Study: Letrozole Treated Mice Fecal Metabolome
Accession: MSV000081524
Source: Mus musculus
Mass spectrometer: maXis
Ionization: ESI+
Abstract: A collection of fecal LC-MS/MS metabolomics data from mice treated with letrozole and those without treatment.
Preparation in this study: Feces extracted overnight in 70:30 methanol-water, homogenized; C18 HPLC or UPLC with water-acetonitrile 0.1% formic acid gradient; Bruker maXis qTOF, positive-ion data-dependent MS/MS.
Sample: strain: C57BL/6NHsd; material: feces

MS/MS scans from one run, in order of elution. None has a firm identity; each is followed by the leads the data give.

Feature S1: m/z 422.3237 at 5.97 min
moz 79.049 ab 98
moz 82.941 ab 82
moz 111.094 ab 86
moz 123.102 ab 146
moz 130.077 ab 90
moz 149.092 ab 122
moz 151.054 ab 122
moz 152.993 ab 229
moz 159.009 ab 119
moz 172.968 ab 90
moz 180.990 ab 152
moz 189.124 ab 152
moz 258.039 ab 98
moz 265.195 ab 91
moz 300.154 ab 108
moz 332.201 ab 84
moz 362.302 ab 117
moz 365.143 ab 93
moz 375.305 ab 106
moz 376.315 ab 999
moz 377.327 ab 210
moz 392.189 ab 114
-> Ranked ion formulas (unconfirmed): C25H44NO4+ 0.63. The first would be C25H43NO4 as [M+H]+. Under C25H44NO4+: fragments: 376.315 C24H42NO2+, 362.302 C23H40NO2+, 189.124 C13H17O+, 151.054 C12H7+. Precursor loses CH2O2 to 376.315.

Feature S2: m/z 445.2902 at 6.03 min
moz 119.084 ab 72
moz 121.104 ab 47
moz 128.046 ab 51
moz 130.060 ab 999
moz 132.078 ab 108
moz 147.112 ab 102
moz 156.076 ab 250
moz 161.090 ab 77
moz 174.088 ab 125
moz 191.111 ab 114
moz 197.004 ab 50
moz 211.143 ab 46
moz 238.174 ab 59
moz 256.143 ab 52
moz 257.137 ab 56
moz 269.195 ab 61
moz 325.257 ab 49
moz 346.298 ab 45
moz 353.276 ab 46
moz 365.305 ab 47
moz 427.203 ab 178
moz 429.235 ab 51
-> Low-mass fragments fit 161.090 C6H13N2O3+, 119.084 C9H11+.

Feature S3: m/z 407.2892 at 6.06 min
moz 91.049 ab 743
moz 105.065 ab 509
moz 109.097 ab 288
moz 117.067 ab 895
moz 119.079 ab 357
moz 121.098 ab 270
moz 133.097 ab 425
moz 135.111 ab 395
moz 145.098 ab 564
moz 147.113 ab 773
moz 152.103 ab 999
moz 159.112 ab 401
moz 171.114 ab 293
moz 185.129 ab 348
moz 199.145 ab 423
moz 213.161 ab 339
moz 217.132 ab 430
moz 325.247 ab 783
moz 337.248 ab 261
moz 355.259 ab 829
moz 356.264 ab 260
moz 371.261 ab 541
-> Low-mass fragments fit 135.111 C5H15N2O2+, 119.079 C4H11N2O2+.

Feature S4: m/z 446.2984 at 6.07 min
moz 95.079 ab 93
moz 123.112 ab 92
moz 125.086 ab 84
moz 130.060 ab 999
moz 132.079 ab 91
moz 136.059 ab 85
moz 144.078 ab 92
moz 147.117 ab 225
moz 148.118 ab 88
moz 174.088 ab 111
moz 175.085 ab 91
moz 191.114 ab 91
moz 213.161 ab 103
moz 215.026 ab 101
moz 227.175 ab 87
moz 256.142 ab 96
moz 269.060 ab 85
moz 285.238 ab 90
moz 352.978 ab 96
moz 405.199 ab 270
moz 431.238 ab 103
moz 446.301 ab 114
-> Low-mass fragments fit 132.079 C9H10N+.

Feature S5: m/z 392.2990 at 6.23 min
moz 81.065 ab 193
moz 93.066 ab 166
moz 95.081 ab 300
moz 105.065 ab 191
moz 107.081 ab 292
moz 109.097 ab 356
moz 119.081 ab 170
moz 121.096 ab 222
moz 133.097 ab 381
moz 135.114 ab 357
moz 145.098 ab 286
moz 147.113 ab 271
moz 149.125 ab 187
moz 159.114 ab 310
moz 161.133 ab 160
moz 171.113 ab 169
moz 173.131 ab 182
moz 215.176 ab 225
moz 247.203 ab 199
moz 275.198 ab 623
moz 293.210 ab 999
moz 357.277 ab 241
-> Low-mass fragments fit 173.131 C13H17+.

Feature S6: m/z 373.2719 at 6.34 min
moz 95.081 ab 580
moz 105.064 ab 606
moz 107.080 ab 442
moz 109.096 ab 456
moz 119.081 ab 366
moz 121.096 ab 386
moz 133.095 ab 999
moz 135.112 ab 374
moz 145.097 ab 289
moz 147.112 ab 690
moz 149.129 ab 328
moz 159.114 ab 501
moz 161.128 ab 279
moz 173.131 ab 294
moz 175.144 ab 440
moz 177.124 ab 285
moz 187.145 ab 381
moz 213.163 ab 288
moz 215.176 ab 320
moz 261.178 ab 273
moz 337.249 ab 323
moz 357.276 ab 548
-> Ion formula C24H37O3+; adduct and structure open. Some main peaks are unassigned, so the spectrum may be mixed.

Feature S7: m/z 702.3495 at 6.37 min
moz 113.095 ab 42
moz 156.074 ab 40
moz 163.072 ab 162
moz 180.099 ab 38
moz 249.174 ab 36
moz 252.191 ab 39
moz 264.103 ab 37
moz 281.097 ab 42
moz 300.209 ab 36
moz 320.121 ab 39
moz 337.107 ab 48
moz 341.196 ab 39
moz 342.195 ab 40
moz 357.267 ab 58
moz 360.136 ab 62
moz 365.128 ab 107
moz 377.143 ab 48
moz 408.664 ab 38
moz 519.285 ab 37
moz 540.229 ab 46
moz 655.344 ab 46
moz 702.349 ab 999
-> Ranked ion formulas (unconfirmed): C41H47F3N3O4+ 0.83. The first would be C41H46F3N3O4 as [M+H]+. Under C41H47F3N3O4+: main product ions: 180.099 C10H14NO2+, 163.072 C8H10F3+, 113.095 C7H13O+.

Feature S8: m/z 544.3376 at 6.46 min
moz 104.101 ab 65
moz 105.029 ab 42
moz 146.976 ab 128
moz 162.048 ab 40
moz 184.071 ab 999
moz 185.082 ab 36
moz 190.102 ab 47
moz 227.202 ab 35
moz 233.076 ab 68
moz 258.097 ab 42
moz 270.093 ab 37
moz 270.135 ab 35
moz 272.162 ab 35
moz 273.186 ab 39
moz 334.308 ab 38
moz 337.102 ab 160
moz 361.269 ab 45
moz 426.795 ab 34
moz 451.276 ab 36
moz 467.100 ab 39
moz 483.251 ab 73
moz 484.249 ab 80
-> C28H51NO7P+; most likely C28H50NO7P as [M+H]+. No structure assigned. Class: Glycerophospholipids. Estimated probability 0.78.
Peak assignments: 361.269: C23H37O3+; 233.076: C6H18O7P+; 184.071: C5H15NO4P+
